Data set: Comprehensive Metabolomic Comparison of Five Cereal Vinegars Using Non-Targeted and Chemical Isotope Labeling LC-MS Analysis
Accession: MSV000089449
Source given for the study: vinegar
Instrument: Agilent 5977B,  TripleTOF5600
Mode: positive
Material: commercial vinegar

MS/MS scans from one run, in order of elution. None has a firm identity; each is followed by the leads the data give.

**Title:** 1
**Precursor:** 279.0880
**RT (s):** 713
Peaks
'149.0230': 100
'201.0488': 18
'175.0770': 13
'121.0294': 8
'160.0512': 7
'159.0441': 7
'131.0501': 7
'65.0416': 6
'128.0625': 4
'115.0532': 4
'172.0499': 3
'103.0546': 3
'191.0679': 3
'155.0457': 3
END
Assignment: Tentative formulas, best first: C12H12FN4O3+ (score 0.08, explains 78%). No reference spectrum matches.

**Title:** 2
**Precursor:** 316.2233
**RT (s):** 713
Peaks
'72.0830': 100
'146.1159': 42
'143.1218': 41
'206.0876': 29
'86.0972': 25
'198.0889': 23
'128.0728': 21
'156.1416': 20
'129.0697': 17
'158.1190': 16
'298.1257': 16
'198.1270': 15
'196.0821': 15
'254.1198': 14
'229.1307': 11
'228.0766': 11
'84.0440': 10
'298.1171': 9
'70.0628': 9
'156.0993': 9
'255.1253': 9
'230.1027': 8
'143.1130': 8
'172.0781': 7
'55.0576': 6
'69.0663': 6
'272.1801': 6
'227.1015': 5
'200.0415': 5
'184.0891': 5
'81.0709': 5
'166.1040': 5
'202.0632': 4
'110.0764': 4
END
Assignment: Ion formula probably C15H30N3O4+. A better scan would help confirm this. Much of the strong signal is not assigned to this ion.

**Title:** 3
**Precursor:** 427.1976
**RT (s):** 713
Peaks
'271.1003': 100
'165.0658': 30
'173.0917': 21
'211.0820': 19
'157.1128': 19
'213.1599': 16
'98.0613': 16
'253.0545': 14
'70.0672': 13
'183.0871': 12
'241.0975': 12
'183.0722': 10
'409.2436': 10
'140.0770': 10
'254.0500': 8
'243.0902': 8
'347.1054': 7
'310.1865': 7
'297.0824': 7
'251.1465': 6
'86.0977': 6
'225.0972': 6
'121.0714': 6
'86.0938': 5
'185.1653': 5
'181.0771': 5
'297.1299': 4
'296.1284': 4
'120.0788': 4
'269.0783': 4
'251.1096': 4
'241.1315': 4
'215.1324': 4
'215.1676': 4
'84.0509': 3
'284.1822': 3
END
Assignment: C22H27N4O5+; most likely C22H26N4O5 as [M+H]+. No structure assigned. A better scan would help confirm this. Estimated probability 0.79.
Candidates for C22H26N4O5 [M+H]+, with the chance of each: 0.09 PheGlyGlyPhe, NC(Cc1ccccc1)C(=O)NCC(=O)NCC(=O)NC(Cc1ccccc1)C(=O)O | 0.07 NCC(=O)NC(Cc1ccccc1)C(=O)NCC(=O)NC(Cc1ccccc1)C(=O)O (in silico) | 0.84 not listed
Fragment ions: 296.1284: C18H18NO3+ | 271.1003: C19H13NO+• | 241.0975: C14H13N2O2+ | 225.0972: C9H13N4O3+ | 213.1599: C11H21N2O2+ | 211.0820: C8H11N4O3+ | 185.1653: C10H21N2O+ | 183.0871: C7H11N4O2+ | 181.0771: C12H9N2+ | 173.0917: C7H13N2O3+ | 165.0658: C8H9N2O2+ | 98.0613: C5H8NO+ | 86.0977: C5H12N+

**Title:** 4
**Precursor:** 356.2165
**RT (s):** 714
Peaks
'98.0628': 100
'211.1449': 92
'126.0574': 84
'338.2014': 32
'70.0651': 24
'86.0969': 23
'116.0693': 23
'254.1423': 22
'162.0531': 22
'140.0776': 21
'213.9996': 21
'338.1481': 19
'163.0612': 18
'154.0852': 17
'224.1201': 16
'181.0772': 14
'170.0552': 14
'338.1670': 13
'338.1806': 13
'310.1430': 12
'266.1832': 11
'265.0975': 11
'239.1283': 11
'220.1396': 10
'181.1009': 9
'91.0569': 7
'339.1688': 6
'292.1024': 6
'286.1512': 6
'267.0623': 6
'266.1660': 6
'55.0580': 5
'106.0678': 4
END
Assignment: By mass alone: 86.0969 C5H12N+, 70.0651 C4H8N+. No confident formula. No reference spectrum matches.

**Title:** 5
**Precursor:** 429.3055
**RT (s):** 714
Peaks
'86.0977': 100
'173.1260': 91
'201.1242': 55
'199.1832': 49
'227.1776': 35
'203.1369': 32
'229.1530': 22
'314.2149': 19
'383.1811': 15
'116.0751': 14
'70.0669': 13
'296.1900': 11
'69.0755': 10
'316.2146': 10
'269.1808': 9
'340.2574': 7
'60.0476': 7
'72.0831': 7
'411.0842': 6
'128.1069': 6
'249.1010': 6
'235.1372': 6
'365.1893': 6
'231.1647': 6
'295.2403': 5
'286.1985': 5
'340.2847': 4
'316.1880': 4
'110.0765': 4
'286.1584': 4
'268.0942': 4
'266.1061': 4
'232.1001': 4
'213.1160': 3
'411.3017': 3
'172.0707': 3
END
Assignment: Ion formula probably C21H41N4O5+. The call may need more than this one scan.

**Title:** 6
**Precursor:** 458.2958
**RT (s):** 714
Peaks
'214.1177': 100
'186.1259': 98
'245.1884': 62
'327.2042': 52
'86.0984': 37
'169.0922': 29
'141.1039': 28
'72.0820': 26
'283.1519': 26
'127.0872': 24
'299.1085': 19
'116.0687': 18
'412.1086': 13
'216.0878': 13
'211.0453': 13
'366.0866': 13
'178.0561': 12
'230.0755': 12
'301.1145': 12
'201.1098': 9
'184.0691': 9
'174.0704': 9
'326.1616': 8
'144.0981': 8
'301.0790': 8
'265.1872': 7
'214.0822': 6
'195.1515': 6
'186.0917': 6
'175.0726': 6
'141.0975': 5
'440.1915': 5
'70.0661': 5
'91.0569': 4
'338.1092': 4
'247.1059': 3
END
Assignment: Ion formula probably C21H40N5O6+. Estimated probability 0.59.
Fragment ions: 327.2042: C15H27N4O4+ | 326.1616: C16H24NO6+ | 301.1145: C11H17N4O6+ | 283.1519: C13H21N3O4+• | 265.1872: C10H25N4O4+ | 214.1177: C9H16N3O3+ | 214.0822: C8H12N3O4+ | 211.0453: C7H7N4O4+ | 186.0917: C12H12NO+ | 175.0726: C6H11N2O4+ | 127.0872: C6H11N2O+ | 72.0820: C4H10N+ | 70.0661: C4H8N+

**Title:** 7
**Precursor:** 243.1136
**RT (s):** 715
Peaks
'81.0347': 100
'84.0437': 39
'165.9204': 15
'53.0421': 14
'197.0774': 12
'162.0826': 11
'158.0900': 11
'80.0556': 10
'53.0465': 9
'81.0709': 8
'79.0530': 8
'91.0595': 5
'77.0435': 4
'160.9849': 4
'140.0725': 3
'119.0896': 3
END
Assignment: By mass alone: 81.0709 C6H9+, 81.0347 C5H5O+. Tentative formulas, best first: C14H15N2O2+ (score 0.24, explains 35%). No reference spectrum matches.

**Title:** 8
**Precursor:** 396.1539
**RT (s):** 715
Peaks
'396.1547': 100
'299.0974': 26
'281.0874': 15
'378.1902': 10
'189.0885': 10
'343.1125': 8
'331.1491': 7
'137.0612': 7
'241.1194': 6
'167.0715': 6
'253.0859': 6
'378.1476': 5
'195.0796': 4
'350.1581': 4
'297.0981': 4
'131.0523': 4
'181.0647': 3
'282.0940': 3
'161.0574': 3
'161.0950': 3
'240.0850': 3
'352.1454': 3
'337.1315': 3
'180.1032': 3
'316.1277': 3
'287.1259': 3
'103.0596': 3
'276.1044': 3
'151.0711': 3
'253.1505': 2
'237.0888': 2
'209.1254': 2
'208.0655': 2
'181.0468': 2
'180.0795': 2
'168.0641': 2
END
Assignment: Composition C19H23N3NaO5+; not identified further. This ion alone may not settle the call.

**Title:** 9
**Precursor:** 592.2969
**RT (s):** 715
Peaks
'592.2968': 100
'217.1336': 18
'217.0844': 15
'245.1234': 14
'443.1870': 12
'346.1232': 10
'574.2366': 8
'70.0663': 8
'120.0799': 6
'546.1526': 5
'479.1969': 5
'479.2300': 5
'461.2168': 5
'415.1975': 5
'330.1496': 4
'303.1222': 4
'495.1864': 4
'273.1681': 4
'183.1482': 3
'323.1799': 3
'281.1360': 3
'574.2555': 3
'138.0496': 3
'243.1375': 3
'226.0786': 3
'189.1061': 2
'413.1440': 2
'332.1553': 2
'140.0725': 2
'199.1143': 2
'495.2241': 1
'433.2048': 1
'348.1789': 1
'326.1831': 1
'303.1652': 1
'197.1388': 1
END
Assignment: Ion formula probably C28H42N5O9+. Estimated probability 0.54.
Candidates for C28H41N5O9 [M+H]+, with the chance of each: 0.07 CCC(C)C(NC(=O)C1CCCN1C(=O)C(N)CCC(=O)O)C(=O)NC(Cc1ccc(O)cc1)C(=O)NC(C)C(=O)O | 0.03 CC(C)CC(N)C(=O)N1CCCC1C(=O)NC(CCC(=O)O)C(=O)NC(CO)C(=O)NC(Cc1ccccc1)C(=O)O | 0.90 not listed
Fragment ions: 592.2968: C28H42N5O9+ precursor | 495.2241: C26H31N4O6+ | 479.1969: C25H27N4O6+ | 443.1870: C26H25N3O4+• | 413.1440: C17H23N3O9+• | 346.1232: C13H20N3O8+ | 332.1553: C12H22N5O6+ | 330.1496: C10H24N3O9+ | 303.1652: C12H23N4O5+ | 281.1360: C10H21N2O7+ | 245.1234: C9H17N4O4+ | 243.1375: C16H19O2+ | 217.1336: C13H17N2O+ | 217.0844: C11H11N3O2+• | 197.1388: C9H17N4O+ | 70.0663: C4H8N+

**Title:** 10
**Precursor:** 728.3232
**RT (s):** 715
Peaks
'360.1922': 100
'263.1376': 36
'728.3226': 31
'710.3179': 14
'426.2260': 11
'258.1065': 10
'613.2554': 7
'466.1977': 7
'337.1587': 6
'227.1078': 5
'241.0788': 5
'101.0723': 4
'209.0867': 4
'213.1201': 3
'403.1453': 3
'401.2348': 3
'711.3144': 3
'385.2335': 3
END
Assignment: C34H46N7O11+; most likely C34H45N7O11 as [M+H]+. No structure assigned. Estimated probability 0.78.
Fragment ions: 728.3226: C34H46N7O11+ precursor | 710.3179: C34H44N7O10+ | 337.1587: C25H21O+ | 241.0788: C5H13N4O7+ | 227.1078: C15H15O2+ | 101.0723: C4H9N2O+

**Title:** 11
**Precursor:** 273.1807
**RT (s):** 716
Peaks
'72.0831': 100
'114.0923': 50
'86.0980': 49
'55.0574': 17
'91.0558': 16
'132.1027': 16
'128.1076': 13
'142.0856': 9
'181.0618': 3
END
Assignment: Composition C13H25N2O4+; not identified further. A better scan would help confirm this. Much of the strong signal is not assigned to this ion.

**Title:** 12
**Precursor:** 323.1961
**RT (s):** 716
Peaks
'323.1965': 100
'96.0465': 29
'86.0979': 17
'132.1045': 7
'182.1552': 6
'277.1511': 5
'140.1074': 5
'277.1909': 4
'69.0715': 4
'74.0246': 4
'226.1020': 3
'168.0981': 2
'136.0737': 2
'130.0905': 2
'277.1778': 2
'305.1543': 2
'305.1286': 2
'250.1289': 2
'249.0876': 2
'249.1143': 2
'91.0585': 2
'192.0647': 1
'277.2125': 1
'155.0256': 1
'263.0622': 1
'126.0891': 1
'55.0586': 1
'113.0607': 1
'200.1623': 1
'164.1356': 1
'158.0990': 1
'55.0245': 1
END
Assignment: Losses from the precursor: CH2O2 to 277.1909. By mass alone: 74.0246 C2H4NO2+. No confident formula. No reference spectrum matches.

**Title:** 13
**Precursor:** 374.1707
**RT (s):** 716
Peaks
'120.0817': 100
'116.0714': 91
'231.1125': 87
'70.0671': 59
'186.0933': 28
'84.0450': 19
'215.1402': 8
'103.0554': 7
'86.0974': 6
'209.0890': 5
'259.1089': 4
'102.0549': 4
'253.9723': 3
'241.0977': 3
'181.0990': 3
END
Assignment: Tentatively O=C1CCC(C(=O)NC(Cc2ccccc2)C(=O)N2CCCC2C(=O)O)N1 or a related isomer (C19H23N3O5, [M+H]+). Estimated probability 0.59.
Candidates, with the chance of each: 0.59 O=C1CCC(C(=O)NC(Cc2ccccc2)C(=O)N2CCCC2C(=O)O)N1 as [M+H]+ | 0.08 Glu-Phe-Pro, NC(CCC(=O)O)C(=O)NC(Cc1ccccc1)C(=O)N1CCCC1C(=O)O as [M+H-H2O]+ | 0.33 not listed
Fragment ions: 231.1125: C13H15N2O2+ | 215.1402: C10H19N2O3+ | 120.0817: C8H10N+ | 116.0714: C5H10NO2+ | 103.0554: C8H7+ | 86.0974: C5H12N+ | 84.0450: C4H6NO+

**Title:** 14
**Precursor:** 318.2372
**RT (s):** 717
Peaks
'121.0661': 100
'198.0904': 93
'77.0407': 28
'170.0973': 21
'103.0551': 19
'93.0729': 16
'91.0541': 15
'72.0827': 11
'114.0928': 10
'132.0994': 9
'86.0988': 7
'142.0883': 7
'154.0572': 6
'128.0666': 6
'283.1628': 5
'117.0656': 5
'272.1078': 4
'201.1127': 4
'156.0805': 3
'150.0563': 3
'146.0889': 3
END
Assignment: By mass alone: 114.0928 C6H12NO+, 103.0551 C8H7+, 91.0541 C7H7+. No confident formula. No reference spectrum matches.

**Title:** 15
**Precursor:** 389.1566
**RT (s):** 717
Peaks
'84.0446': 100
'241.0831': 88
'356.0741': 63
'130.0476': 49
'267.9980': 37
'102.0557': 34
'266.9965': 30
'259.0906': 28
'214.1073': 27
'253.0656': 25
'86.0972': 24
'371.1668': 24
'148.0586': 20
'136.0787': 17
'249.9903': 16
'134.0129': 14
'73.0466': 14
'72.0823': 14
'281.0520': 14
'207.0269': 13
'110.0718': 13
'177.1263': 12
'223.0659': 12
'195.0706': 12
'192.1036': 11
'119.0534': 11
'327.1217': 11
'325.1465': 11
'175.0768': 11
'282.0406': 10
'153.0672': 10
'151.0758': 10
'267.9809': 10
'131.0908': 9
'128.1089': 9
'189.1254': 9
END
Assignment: By mass alone: 102.0557 C4H8NO2+, 86.0972 C5H12N+, 84.0446 C4H6NO+. No confident formula. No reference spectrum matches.

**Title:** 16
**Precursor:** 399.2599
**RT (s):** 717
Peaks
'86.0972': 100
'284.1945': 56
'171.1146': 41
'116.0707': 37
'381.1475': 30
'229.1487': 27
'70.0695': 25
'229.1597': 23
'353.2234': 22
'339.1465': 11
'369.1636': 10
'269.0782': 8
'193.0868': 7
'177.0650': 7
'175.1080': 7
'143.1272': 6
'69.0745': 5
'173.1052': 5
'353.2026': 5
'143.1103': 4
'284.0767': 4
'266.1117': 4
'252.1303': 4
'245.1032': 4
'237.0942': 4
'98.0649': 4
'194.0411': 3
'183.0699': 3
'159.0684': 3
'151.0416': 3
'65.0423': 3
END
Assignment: By mass alone: 116.0707 C5H10NO2+, 86.0972 C5H12N+. No confident formula. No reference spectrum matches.
